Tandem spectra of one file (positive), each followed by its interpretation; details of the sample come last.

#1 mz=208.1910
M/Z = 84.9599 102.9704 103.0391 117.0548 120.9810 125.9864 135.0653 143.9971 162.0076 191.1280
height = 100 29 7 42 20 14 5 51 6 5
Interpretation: Ion formula probably C10H26NO3+. This spectrum alone may not be enough to confirm it. Much of the strong signal is not assigned to this ion. It comes off at 416 s.

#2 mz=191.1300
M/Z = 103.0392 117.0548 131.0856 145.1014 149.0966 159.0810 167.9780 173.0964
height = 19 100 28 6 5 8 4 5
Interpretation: Low-mass fragments fit 149.0966 C10H13O+, 145.1014 C11H13+, 131.0856 C10H11+. No formula scored well. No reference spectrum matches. It comes off at 416 s.

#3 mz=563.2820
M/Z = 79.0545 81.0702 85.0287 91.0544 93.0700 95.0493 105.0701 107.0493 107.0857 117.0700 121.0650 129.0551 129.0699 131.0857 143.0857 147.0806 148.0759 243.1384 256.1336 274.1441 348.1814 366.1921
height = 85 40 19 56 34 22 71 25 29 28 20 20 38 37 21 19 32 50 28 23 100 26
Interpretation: Low-mass fragments fit 143.0857 C11H11+, 131.0857 C10H11+, 129.0699 C10H9+, 129.0551 C6H9O3+, 121.0650 C8H9O+, 117.0700 C9H9+, 107.0857 C8H11+, 107.0493 C7H7O+, 105.0701 C8H9+, 95.0493 C6H7O+, 93.0700 C7H9+, 91.0544 C7H7+, 85.0287 C4H5O2+, 81.0702 C6H9+, 79.0545 C6H7+. Ranked ion formulas (unconfirmed): C25H43N2O12+ (92% of fragment height). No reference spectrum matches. It comes off at 433 s.

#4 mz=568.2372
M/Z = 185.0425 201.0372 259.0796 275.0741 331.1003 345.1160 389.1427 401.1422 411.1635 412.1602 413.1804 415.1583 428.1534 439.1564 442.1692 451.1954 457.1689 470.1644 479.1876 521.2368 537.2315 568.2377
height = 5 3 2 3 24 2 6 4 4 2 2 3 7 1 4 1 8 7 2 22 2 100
annotation = [C6H10NaO5+] [C6H10NaO6+] [C9H16NaO7+] [C9H16NaO8+] [C12H20NaO9+] [C13H22NaO9+] [C15H26NaO10+ (loss of C10H13NO2)] [C16H26NaO10+ (loss of C9H13NO2)] [C18H28NaO9+ (loss of C7H11NO3)] [C19H26NO9+ (loss of C6H13NaO3)] - [C17H28NaO10+ (loss of C8H11NO2)] [C17H27NNaO10+ (loss of C8H12O2)] [C19H28NaO10+ (loss of C6H11NO2)] [C18H29NNaO10+ (loss of C7H10O2)] - [C19H30NaO11+ (loss of C6H9NO)] - [C22H32NaO10+ (loss of C3H7NO2)] - - [C25H39NNaO12+ precursor]
Interpretation: Ion formula probably C25H39NNaO12+. Confidence 0.69. It comes off at 434 s.

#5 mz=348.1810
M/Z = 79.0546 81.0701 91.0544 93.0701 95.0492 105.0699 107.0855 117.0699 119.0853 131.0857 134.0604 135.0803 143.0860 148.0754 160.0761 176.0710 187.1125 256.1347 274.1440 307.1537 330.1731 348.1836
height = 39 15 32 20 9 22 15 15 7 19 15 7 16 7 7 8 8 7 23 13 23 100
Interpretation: Low-mass fragments fit 143.0860 C11H11+, 131.0857 C10H11+, 119.0853 C9H11+, 117.0699 C9H9+, 107.0855 C8H11+, 105.0699 C8H9+, 95.0492 C6H7O+, 93.0701 C7H9+, 91.0544 C7H7+, 81.0701 C6H9+, 79.0546 C6H7+. No formula scored well. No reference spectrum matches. It comes off at 435 s.

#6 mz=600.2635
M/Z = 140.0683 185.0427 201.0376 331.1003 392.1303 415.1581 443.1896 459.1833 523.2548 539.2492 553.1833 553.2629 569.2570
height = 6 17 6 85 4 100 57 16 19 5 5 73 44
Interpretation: Ranked ion formulas (unconfirmed): C26H43NNaO13+ (90% of fragment height). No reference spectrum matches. It comes off at 445 s.

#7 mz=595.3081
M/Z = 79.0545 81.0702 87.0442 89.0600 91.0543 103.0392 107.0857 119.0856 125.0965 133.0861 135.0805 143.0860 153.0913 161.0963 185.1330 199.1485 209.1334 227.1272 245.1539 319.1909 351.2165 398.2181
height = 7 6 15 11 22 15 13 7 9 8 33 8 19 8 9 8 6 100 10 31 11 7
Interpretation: Low-mass fragments fit 143.0860 C11H11+, 135.0805 C9H11O+, 133.0861 C6H13O3+, 125.0965 C8H13O+, 119.0856 C9H11+, 107.0857 C8H11+, 103.0392 C4H7O3+, 91.0543 C7H7+, 89.0600 C4H9O2+, 87.0442 C4H7O2+, 81.0702 C6H9+, 79.0545 C6H7+. Ranked ion formulas (unconfirmed): C26H47N2O13+ (100% of fragment height). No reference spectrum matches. It comes off at 468 s.

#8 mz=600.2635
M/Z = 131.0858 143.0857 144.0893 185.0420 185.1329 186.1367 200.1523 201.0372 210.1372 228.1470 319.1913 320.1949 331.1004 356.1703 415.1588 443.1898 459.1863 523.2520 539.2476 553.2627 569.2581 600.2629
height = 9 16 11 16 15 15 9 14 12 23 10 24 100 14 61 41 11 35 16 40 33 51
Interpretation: Low-mass fragments fit 143.0857 C11H11+, 131.0858 C10H11+. No formula scored well. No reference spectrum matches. It comes off at 468 s.

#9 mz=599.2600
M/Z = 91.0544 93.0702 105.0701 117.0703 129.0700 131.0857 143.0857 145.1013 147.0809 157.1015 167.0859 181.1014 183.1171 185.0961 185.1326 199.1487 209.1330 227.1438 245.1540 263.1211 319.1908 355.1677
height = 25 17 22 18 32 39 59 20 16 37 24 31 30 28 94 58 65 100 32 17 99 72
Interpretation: Low-mass fragments fit 157.1015 C12H13+, 145.1013 C11H13+, 143.0857 C11H11+, 131.0857 C10H11+, 129.0700 C10H9+, 117.0703 C9H9+, 105.0701 C8H9+, 93.0702 C7H9+, 91.0544 C7H7+. No formula scored well. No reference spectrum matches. It comes off at 470 s.

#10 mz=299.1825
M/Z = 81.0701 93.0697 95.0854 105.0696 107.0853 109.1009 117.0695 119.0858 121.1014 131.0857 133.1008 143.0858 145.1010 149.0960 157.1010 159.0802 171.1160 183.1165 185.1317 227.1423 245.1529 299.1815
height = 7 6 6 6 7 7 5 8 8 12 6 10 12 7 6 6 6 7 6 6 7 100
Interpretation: Low-mass fragments fit 157.1010 C12H13+, 145.1010 C11H13+, 143.0858 C11H11+, 133.1008 C10H13+, 131.0857 C10H11+, 121.1014 C9H13+, 119.0858 C9H11+, 117.0695 C9H9+, 109.1009 C8H13+, 107.0853 C8H11+, 105.0696 C8H9+, 95.0854 C7H11+, 93.0697 C7H9+, 81.0701 C6H9+. Ranked ion formulas (unconfirmed): C20H27S+ (72% of fragment height). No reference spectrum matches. It comes off at 485 s.

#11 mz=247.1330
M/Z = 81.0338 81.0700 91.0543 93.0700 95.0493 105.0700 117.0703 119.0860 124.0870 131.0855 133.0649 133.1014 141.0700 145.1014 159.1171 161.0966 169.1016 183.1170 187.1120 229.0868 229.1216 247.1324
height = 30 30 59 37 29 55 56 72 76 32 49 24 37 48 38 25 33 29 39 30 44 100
annotation = [C5H5O+ (loss of C10H14O2)] [C6H9+ (loss of C9H10O3)] [C7H7+ (loss of C8H12O3)] [C7H9+ (loss of C8H10O3)] [C6H7O+ (loss of C9H12O2)] [C8H9+ (loss of C7H10O3)] [C9H9+ (loss of C6H10O3)] [C9H11+ (loss of C6H8O3)] - [C10H11+ (loss of C5H8O3)] [C9H9O+ (loss of C6H10O2)] [C10H13+ (loss of C5H6O3)] [C11H9+ (loss of C4H10O3)] [C11H13+ (loss of C4H6O3)] [C12H15+ (loss of C3H4O3)] [C11H13O+ (loss of C4H6O2)] [C13H13+ (loss of C2H6O3)] [C14H15+ (loss of CH2O2 + H2O)] [C13H15O+ (loss of C2H4O2)] - [C15H17O2+ (loss of H2O)] [C15H19O3+ precursor]
Interpretation: Ion formula C15H19O3+; adduct and structure open. Confidence 1.00. It comes off at 486 s.

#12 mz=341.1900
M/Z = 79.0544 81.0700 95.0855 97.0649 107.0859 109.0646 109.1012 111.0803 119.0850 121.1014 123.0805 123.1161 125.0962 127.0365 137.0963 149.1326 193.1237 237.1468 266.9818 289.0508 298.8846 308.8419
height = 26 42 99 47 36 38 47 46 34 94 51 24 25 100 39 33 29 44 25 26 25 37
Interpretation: Low-mass fragments fit 149.1326 C11H17+, 137.0963 C9H13O+, 125.0962 C8H13O+, 123.0805 C8H11O+, 121.1014 C9H13+, 119.0850 C9H11+, 109.1012 C8H13+, 107.0859 C8H11+, 97.0649 C6H9O+, 95.0855 C7H11+, 81.0700 C6H9+, 79.0544 C6H7+. No formula scored well. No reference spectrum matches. It comes off at 494 s.

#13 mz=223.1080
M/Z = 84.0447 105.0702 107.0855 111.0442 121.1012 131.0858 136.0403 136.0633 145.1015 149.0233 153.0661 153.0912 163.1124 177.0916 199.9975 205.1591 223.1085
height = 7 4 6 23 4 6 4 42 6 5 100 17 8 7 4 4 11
annotation = [C4H6NO+ (loss of C7H9NO2)] [C8H9+ (loss of C3H6N2O3)] [C8H11+ (loss of C3H4N2O3)] [C6H7O2+ (loss of C5H8N2O)] [C9H13+ (loss of C2H2N2O3)] [C10H11+ (loss of CH4N2O3)] [C7H6NO2+ (loss of C4H9NO)] [C7H8N2O+•] - [C8H5O3+ (loss of C3H10N2)] [C7H9N2O2+ (loss of C4H6O)] [C9H13O2+ (loss of C2H2N2O)] - - - - [C11H15N2O3+ precursor]
Interpretation: Ion C11H15N2O3+, likely [M+H]+ of C11H14N2O3; structure open. Confidence 0.81. It comes off at 505 s.

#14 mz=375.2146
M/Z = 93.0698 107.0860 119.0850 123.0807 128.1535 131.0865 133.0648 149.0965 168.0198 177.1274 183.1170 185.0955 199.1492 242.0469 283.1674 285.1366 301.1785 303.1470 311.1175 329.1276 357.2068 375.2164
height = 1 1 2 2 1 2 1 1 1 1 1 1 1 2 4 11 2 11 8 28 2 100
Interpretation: Ion formula C20H32NaO5+; adduct and structure open. A better scan would help confirm this. It comes off at 505 s.

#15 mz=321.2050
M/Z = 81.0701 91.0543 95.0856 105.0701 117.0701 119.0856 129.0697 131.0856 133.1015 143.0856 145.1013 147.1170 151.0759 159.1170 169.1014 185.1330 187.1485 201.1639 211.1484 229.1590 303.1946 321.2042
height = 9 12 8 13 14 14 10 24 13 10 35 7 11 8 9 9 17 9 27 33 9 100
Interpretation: Mass differences fit H2O to 303.1946. Ranked ion formulas (unconfirmed): C19H29O4+ (100% of fragment height). If right, neutral C19H28O4, [M+H]+. If C19H29O4+: fragments: 303.1946 C19H27O3+, 229.1590 C16H21O+, 211.1484 C16H19+, 201.1639 C15H21+, 187.1485 C14H19+, 185.1330 C14H17+, 169.1014 C13H13+, 159.1170 C12H15+, 151.0759 C9H11O2+, 147.1170 C11H15+, 145.1013 C11H13+, 143.0856 C11H11+, 133.1015 C10H13+, 131.0856 C10H11+, 129.0697 C10H9+, 119.0856 C9H11+, 117.0701 C9H9+, 105.0701 C8H9+, 95.0856 C7H11+, 91.0543 C7H7+, 81.0701 C6H9+. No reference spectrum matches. It comes off at 508 s.

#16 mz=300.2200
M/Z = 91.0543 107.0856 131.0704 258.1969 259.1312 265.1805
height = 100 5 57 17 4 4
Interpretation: Low-mass fragments fit 107.0856 C8H11+, 91.0543 C7H7+. No formula scored well. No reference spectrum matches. It comes off at 508 s.

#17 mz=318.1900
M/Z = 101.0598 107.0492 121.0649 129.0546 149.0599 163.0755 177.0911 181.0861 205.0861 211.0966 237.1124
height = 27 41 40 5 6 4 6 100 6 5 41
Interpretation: Low-mass fragments fit 121.0649 C8H9O+, 107.0492 C7H7O+, 101.0598 C5H9O2+. Ranked ion formulas (unconfirmed): C15H28NO6+ (73% of fragment height). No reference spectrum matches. It comes off at 525 s.

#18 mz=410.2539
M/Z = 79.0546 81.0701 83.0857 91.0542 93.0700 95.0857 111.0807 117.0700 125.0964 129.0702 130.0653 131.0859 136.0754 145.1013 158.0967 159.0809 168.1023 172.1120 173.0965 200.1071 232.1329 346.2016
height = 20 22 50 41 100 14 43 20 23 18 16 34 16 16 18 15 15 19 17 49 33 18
annotation = [C6H7+] [C6H9+] [C6H11+] [C7H7+] [C7H9+] [C7H11+] [C7H11O+] [C9H9+] [C8H13O+] [C10H9+] [C9H8N+] [C10H11+] [C8H10NO+] [C11H13+] [C11H12N+] [C11H11O+] [C9H14NO2+] [C12H14N+] [C12H13O+] [C13H14NO+] [C14H18NO2+ (loss of C8H18O4)] [C20H28NO4+ (loss of C2H8O2)]
Interpretation: Ion C22H36NO6+, likely [M+H]+ of C22H35NO6; structure open. Confidence 0.84. It comes off at 527 s.

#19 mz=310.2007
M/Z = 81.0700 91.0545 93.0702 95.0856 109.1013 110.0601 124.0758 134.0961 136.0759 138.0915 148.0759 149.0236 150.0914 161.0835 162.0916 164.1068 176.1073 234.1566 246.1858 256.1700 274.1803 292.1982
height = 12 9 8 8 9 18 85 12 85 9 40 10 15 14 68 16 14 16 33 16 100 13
annotation = [C6H9+] [C7H7+] [C7H9+] [C7H11+] [C8H13+] [C6H8NO+] [C7H10NO+ (loss of C10H18O3)] [C9H12N+ (loss of C8H16O4)] [C8H10NO+ (loss of C9H18O3)] [C8H12NO+ (loss of C9H16O3)] [C9H10NO+ (loss of C8H18O3)] [C8H5O3+ (loss of C9H23NO)] [C9H12NO+ (loss of C8H16O3)] [C10H11NO+•] [C10H12NO+ (loss of C7H16O3)] [C10H14NO+ (loss of C7H14O3)] [C11H14NO+ (loss of C6H14O3)] - [C16H24NO+ (loss of CH2O2 + H2O)] [C17H22NO+ (loss of 3 H2O)] [C17H24NO2+ (loss of 2 H2O)] -
Interpretation: Ion C17H28NO4+, likely [M+H]+ of C17H27NO4; structure open. Confidence 0.77. It comes off at 539 s.

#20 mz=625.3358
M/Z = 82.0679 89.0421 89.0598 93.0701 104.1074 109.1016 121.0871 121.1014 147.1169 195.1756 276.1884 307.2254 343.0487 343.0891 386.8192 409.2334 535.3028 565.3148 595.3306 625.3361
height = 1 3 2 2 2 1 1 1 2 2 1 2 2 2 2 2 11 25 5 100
annotation = - - - [C7H9+] - [C8H13+] - [C9H13+] [C11H15+] - - [C17H32NaO3+] - - - - [C31H44NaO6+ (loss of C3H6O3)] [C32H46NaO7+ (loss of C2H4O2)] - [C34H50NaO9+ precursor]
Interpretation: Ion formula probably C34H50NaO9+. Confidence 0.74. It comes off at 553 s.

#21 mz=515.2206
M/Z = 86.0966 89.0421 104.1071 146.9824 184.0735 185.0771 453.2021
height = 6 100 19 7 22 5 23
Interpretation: Low-mass fragments fit 104.1071 C5H14NO+, 86.0966 C5H12N+. No formula scored well. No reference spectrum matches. It comes off at 554 s.

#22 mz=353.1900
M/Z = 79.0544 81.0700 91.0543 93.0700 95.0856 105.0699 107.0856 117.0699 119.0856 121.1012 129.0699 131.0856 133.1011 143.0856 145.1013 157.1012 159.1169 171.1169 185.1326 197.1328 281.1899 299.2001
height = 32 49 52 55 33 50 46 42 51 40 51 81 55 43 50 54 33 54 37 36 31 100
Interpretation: Low-mass fragments fit 171.1169 C13H15+, 159.1169 C12H15+, 157.1012 C12H13+, 145.1013 C11H13+, 143.0856 C11H11+, 133.1011 C10H13+, 131.0856 C10H11+, 129.0699 C10H9+, 121.1012 C9H13+, 119.0856 C9H11+, 117.0699 C9H9+, 107.0856 C8H11+, 105.0699 C8H9+, 95.0856 C7H11+, 93.0700 C7H9+, 91.0543 C7H7+, 81.0700 C6H9+, 79.0544 C6H7+. No formula scored well. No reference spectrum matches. It comes off at 589 s.

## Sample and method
Sample origin: Pseudo-nitzschia delicatissima
Instrument: Q-Exactive
Study design: Untargeted metabolomics of dissolved organic matter from cultures of five Pseudo-nitzschia species and from coastal seawater samples. Cultures were sampled as filtered (DOM) or unfiltered material, alongside culture medium and procedure blanks.
Material: culture dissolved organic matter
Extract: filtered (DOM)
Study: Pseudonitzschia Metabolomes
MassIVE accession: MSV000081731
